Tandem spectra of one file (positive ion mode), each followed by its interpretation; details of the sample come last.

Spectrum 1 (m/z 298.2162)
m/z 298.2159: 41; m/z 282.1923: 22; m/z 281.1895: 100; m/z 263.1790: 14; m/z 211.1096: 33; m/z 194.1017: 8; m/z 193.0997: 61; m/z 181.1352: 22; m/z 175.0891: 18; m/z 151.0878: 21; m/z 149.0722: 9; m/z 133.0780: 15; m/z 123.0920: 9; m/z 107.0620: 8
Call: Losses from the precursor: NH3 to 281.1895, H2O + NH3 to 263.1790. Formula: undetermined. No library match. It comes off at 4.1 min.

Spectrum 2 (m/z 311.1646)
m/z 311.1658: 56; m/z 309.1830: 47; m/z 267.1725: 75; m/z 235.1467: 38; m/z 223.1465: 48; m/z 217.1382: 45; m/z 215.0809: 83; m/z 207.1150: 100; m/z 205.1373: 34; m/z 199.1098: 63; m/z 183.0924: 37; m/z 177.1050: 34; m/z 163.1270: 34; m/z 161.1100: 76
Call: Tentative composition C20H23O3+. Much of the strong signal is not assigned to this ion. It comes off at 4.1 min.

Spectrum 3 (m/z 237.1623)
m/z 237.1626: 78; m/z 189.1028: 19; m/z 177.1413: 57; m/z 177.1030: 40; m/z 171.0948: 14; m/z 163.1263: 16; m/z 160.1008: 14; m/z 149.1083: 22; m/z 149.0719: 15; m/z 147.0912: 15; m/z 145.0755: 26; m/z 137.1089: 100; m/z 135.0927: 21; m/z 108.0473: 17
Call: Losses from the precursor: C2H4O2 to 177.1413. Formula: undetermined. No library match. It comes off at 4.1 min.

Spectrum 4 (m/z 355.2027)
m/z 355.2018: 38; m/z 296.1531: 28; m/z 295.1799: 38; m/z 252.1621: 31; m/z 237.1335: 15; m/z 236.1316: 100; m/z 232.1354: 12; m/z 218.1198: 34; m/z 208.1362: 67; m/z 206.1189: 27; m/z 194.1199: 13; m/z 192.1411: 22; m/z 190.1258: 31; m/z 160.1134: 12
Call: Losses from the precursor: C2H4O2 to 295.1799. Tentative composition C21H27N2O3+. It comes off at 4.1 min.

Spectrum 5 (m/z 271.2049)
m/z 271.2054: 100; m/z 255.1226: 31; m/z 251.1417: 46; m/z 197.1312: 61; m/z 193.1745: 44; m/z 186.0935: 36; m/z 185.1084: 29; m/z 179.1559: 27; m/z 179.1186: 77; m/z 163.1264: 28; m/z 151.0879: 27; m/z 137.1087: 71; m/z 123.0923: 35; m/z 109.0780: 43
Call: Formula: undetermined. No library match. It comes off at 4.1 min.

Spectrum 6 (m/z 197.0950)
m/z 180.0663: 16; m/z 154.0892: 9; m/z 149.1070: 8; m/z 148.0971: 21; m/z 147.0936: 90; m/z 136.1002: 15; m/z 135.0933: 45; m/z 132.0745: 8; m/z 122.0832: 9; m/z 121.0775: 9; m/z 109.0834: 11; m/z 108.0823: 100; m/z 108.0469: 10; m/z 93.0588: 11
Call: Formula: undetermined. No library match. It comes off at 4.1 min.

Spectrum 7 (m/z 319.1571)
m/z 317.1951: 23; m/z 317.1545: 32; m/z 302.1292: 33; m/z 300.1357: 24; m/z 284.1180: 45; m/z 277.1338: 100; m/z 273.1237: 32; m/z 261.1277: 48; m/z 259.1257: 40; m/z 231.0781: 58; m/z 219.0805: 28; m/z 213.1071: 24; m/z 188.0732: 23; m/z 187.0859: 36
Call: Losses from the precursor: NH3 to 302.1292. Formula: undetermined. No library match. It comes off at 4.1 min.

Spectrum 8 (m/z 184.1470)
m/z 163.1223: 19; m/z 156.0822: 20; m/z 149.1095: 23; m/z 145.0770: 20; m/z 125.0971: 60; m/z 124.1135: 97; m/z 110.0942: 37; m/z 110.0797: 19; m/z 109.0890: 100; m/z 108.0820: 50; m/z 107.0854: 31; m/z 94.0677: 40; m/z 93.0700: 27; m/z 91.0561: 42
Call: Losses from the precursor: H2O + NH3 to 149.1095. By mass alone: 125.0971 C8H13O+. Formula: undetermined. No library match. It comes off at 4.1 min.

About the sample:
Organism or sample type: Solanum tuberosum
Acquired on: maXis Impact
Preparation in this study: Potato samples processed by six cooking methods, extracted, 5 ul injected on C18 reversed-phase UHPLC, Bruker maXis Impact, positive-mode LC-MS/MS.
Sample: material: potato tuber; method: C18 reversed-phase, positive polarity, maXis Impact; strain: Russet Burbank; flesh color: White; treatment: Chips
Dataset: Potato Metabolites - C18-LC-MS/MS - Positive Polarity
